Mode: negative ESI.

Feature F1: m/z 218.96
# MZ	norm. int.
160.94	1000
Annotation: Best ion formula, uncertain: C8H5Cl2O3-. A better scan would help confirm this. Retention time: 41.0 min. CE 35.

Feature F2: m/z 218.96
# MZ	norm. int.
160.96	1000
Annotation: The ion is C8H5Cl2O3-. Retention time: 41.0 min. CE 35.

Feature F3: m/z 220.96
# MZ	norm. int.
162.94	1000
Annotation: The ion is C8H5Cl2O3-. The selected precursor is its M+2 isotope peak. Retention time: 40.9 min. CE 35.

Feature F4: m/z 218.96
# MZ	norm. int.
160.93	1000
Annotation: Best ion formula, uncertain: C8H5Cl2O3-. Retention time: 41.0 min. CE 35.

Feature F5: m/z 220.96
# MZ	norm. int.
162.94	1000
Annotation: The ion is C8H5Cl2O3-. The selected precursor is its M+2 isotope peak. Retention time: 40.9 min. CE 35.

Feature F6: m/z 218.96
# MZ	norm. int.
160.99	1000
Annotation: Best ion formula, uncertain: C8H5Cl2O3-. Retention time: 40.9 min. CE 35.

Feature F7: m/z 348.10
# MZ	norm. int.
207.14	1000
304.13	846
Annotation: Best ion formula, uncertain: C16H18N3O4S-. A better scan would help confirm this. Retention time: 41.1 min. CE 35.

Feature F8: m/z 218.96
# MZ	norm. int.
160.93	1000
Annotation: The ion is C8H5Cl2O3-. A better scan would help confirm this. Retention time: 41.0 min. CE 35.

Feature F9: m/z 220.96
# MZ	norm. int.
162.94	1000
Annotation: Best ion formula, uncertain: C8H5Cl2O3-. The selected precursor is its M+2 isotope peak. Retention time: 41.0 min. CE 35.

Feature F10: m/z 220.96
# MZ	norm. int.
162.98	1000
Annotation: Best ion formula, uncertain: C8H5Cl2O3-. The selected precursor is its M+2 isotope peak. Retention time: 41.0 min. CE 35.

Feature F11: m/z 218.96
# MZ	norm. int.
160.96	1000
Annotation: Best ion formula, uncertain: C8H5Cl2O3-. Retention time: 41.1 min. CE 35.

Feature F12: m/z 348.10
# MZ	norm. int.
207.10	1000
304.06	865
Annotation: Tentatively Ampicillin, CC1(C)SC2C(NC(=O)C(N)c3ccccc3)C(=O)N2C1C(=O)O or a related isomer (C16H19N3O4S, [M-H]-). A better scan would help confirm this. Retention time: 41.0 min. CE 35.
Ranked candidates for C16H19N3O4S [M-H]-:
  68% Ampicillin, CC1(C)SC2C(NC(=O)C(N)c3ccccc3)C(=O)N2C1C(=O)O
  3% Penicillin T, CC1(C)SC2C(NC(=O)Cc3ccc(N)cc3)C(=O)N2C1C(=O)O
  29% other

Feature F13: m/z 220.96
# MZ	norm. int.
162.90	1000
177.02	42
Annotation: The ion is C8H5Cl2O3-. The selected precursor is its M+2 isotope peak. Retention time: 41.0 min. CE 35.

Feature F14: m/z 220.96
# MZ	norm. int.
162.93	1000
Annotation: The ion is C8H5Cl2O3-. The selected precursor is its M+2 isotope peak. Retention time: 41.1 min. CE 35.

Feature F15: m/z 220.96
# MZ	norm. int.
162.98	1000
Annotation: Best ion formula, uncertain: C8H5Cl2O3-. The selected precursor is its M+2 isotope peak. Retention time: 40.9 min. CE 35.

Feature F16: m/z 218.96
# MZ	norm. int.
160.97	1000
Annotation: The ion is C8H5Cl2O3-. A better scan would help confirm this. Retention time: 40.9 min. CE 35.

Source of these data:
Listed for the study as a whole: Jatropha curcas, blank sample
MS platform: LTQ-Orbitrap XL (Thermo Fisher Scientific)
Run details: isolate: KDRI2022_SE15_JC0004; organism: Jatropha curcas; tissue: fruit
Study: Comparison of fruit metabolites among developmental stages of Jatropha curcas
Repository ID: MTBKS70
